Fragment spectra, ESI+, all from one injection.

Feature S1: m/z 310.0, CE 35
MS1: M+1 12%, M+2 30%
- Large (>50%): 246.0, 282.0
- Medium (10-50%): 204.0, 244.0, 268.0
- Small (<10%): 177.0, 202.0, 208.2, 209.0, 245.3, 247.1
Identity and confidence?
Reads as inorganic or metal-containing ion. A better scan would help confirm this. Confidence 0.78. RT 359 s.

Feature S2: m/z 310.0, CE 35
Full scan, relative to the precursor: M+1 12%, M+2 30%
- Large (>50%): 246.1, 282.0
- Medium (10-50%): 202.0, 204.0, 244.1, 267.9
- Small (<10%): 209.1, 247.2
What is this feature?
Reads as inorganic or metal-containing ion. A better scan would help confirm this. Confidence 0.78. RT 360 s.

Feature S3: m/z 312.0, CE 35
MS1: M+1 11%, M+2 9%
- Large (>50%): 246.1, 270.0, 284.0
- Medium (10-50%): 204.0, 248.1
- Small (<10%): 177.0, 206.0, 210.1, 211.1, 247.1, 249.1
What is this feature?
Reads as inorganic or metal-containing ion. A better scan would help confirm this. Confidence 0.78. RT 360 s.

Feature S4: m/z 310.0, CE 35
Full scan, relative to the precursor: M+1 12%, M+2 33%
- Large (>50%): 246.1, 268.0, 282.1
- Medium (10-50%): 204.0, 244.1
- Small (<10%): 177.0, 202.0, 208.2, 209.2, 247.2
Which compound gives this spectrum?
Reads as inorganic or metal-containing ion. A better scan would help confirm this. Confidence 0.78. RT 362 s.

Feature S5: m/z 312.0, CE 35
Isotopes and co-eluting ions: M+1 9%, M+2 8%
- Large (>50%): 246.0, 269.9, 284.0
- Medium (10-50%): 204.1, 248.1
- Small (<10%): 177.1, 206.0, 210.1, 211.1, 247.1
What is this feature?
Reads as inorganic or metal-containing ion. A better scan would help confirm this. Confidence 0.78. RT 362 s.

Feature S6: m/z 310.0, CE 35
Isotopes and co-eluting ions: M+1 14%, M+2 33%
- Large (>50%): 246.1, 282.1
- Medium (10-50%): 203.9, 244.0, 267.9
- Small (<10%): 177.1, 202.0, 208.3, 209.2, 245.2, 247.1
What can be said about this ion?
Reads as inorganic or metal-containing ion. A better scan would help confirm this. Confidence 0.78. RT 363 s.

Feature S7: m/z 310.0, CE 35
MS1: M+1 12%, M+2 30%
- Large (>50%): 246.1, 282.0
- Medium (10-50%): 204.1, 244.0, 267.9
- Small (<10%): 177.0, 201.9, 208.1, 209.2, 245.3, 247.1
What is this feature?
Reads as inorganic or metal-containing ion. A better scan would help confirm this. Confidence 0.78. RT 365 s.

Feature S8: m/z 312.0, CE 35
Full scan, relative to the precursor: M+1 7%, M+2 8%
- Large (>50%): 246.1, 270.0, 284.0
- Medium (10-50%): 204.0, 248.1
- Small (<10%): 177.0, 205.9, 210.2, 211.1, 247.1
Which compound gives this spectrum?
Reads as inorganic or metal-containing ion. A better scan would help confirm this. Confidence 0.78. RT 365 s.

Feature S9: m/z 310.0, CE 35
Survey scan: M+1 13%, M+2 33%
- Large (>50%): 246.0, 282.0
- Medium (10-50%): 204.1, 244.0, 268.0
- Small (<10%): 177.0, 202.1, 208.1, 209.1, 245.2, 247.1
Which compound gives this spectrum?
Reads as inorganic or metal-containing ion. A better scan would help confirm this. Confidence 0.78. RT 366 s.

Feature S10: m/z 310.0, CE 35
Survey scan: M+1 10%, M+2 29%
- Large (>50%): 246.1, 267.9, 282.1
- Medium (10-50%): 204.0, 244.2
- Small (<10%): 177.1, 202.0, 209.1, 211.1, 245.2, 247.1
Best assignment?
Reads as inorganic or metal-containing ion. A better scan would help confirm this. Confidence 0.78. RT 368 s.

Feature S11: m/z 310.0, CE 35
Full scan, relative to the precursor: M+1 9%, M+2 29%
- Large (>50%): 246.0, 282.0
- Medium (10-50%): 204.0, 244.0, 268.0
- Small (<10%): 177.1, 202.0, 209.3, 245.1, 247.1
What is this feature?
Reads as inorganic or metal-containing ion. A better scan would help confirm this. Confidence 0.76. RT 369 s.

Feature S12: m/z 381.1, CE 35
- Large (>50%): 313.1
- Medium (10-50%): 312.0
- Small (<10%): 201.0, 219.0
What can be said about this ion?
Reads as inorganic or metal-containing ion. A better scan would help confirm this. Confidence 0.78. RT 379 s.

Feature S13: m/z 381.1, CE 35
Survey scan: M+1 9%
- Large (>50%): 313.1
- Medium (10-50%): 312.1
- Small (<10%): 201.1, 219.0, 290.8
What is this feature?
Reads as inorganic or metal-containing ion. A better scan would help confirm this. Confidence 0.78. RT 380 s.

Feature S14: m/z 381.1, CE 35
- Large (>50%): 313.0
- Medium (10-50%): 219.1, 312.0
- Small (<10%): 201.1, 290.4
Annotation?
Reads as inorganic or metal-containing ion. A better scan would help confirm this. Confidence 0.78. RT 382 s.

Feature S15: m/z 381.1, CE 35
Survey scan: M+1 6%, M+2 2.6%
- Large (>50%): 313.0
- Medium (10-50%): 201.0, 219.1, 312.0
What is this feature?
Reads as inorganic or metal-containing ion. A better scan would help confirm this. Confidence 0.78. RT 385 s.

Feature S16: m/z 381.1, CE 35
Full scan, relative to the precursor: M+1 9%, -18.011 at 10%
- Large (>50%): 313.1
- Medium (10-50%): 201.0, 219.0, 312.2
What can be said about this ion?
Reads as inorganic or metal-containing ion. A better scan would help confirm this. Confidence 0.78. RT 388 s.

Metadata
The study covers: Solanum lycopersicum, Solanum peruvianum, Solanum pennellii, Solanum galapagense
MS platform: LTQ-FT (Thermo Fisher Scientific)
Sample metadata: cultivar: LA1777; organism: Solanum habrochaites; tissue: fruit
Dataset: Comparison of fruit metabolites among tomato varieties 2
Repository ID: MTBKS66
